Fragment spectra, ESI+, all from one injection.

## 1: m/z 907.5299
282.943: 21, 625.684: 11, 647.579: 100 <C45H75O2+>, 648.548: 6, 665.616: 4,
889.850: 1
Assignment: Likely formula C47H81O13P ([M+Na]+, ion C47H81NaO13P+). A better scan would help confirm this. Eluted at 2755 s.

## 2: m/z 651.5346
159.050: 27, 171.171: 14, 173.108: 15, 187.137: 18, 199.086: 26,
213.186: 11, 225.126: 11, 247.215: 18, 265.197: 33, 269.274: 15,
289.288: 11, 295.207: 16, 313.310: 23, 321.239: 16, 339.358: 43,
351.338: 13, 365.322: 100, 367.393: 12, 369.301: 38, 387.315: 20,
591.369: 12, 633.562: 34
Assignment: Ion formula C43H71O4+; adduct and structure open. A better scan would help confirm this. Eluted at 2756 s.

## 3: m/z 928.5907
269.068: 2, 286.979: 100 <C6H8O11P+>, 311.336: 2, 485.413: 2, 550.107: 2,
572.354: 2, 615.759: 2, 625.495: 3, 647.545: 3, 651.655: 2,
665.665: 13, 696.351: 2, 698.380: 2, 767.708: 3, 810.789: 2,
834.714: 2, 842.601: 2, 843.693: 8, 854.627: 2, 869.734: 2,
910.724: 5, 911.742: 4
Assignment: Ion formula probably C49H87NO13P+. Eluted at 2758 s.

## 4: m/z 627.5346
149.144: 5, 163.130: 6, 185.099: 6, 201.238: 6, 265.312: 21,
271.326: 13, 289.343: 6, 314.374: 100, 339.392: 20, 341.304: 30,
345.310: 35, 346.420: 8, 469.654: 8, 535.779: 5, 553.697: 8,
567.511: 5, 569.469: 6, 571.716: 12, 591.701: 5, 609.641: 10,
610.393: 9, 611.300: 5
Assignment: Ion formula probably C41H71O4+. A better scan would help confirm this. Much of the strong signal is not assigned to this ion. Eluted at 2780 s.

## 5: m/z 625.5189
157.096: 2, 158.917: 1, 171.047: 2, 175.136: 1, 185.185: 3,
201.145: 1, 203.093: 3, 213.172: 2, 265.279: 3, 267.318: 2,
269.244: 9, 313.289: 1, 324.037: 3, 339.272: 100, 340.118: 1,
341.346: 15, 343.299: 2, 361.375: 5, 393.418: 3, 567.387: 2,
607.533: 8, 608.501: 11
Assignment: Ion formula C41H69O4+; adduct and structure open. A better scan would help confirm this. Much of the strong signal is not assigned to this ion. Eluted at 2789 s.

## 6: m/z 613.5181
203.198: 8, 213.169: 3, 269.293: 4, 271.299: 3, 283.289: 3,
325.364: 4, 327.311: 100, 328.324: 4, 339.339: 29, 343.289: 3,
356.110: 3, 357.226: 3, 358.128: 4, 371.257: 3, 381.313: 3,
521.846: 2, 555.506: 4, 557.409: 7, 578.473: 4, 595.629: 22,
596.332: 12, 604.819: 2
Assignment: Ion formula probably C40H69O4+. Much of the strong signal is not assigned to this ion. Eluted at 2791 s.

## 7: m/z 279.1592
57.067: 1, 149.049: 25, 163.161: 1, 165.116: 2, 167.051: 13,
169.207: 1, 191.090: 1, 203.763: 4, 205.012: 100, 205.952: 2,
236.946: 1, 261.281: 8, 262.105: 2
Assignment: Ion formula C16H23O4+; adduct and structure open. A better scan would help confirm this. Much of the strong signal is not assigned to this ion. Eluted at 2798 s.

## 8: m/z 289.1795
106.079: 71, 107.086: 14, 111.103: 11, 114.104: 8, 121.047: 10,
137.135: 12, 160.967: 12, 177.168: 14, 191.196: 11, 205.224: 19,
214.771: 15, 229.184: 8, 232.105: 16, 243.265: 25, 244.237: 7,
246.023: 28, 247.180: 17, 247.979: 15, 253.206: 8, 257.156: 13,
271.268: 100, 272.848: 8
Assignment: Ion formula C18H25O3+; adduct and structure open. A better scan would help confirm this. Much of the strong signal is not assigned to this ion. Eluted at 2804 s.

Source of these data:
Sample origin: Homo sapiens
Acquired on: LTQ Orbitrap Velos
Material: primary lung fibroblasts
Method: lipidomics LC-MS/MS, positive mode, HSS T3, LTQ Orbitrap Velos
Treatment: icMERS-CoV infection
Time: 12 h
Dataset: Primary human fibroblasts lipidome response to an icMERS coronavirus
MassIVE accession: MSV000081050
